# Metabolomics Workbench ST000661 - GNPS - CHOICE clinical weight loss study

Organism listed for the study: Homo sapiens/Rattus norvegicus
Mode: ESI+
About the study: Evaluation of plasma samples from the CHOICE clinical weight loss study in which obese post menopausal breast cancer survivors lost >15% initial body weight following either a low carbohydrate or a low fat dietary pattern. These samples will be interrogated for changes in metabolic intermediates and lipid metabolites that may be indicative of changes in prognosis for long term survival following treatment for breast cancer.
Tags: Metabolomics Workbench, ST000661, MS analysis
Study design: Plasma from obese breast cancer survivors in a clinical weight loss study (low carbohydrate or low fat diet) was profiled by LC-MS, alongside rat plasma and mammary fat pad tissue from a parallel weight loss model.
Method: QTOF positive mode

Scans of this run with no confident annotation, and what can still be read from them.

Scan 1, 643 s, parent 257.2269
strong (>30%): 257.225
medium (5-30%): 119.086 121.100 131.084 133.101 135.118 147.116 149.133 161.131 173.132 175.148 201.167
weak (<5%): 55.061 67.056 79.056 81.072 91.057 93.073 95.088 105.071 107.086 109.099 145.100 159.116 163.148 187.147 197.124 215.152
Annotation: Composition C19H29+; not identified further. A better scan would help confirm this.

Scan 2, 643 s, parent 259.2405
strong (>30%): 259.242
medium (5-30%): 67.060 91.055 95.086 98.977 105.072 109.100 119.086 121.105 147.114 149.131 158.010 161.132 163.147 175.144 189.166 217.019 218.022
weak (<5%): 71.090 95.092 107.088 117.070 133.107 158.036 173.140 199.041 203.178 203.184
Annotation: Tentative composition C19H31+. A better scan would help confirm this.

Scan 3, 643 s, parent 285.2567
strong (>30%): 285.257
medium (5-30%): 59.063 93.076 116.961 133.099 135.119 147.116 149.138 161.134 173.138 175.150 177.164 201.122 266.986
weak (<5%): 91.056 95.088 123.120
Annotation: Tentative composition C21H33+.

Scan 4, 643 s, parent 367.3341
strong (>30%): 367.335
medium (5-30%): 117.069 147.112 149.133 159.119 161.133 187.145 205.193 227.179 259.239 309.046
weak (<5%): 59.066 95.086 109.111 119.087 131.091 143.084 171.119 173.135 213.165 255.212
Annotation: Composition C27H43+; not identified further. A better scan would help confirm this.

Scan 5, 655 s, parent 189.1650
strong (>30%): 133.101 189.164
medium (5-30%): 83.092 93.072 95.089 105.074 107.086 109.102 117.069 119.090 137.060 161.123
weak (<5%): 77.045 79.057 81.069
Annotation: By mass alone: 133.101 C10H13+, 117.069 C9H9+, 107.086 C8H11+, 81.069 C6H9+.

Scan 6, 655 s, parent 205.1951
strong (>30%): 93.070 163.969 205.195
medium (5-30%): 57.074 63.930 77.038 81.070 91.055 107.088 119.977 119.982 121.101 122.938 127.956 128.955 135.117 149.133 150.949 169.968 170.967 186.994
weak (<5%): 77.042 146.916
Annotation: Tentative composition C15H25+. May be an in-source fragment.

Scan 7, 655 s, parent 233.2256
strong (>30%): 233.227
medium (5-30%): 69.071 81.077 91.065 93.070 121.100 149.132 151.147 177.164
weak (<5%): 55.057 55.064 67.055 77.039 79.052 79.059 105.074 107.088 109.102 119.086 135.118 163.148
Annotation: Tentative composition C17H29+.

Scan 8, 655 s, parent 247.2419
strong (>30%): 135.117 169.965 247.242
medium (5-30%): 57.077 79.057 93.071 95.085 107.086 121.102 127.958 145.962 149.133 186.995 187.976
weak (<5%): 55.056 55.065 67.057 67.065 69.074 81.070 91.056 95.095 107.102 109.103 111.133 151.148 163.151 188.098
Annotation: Tentative composition C18H31+. The call may need more than this one scan.
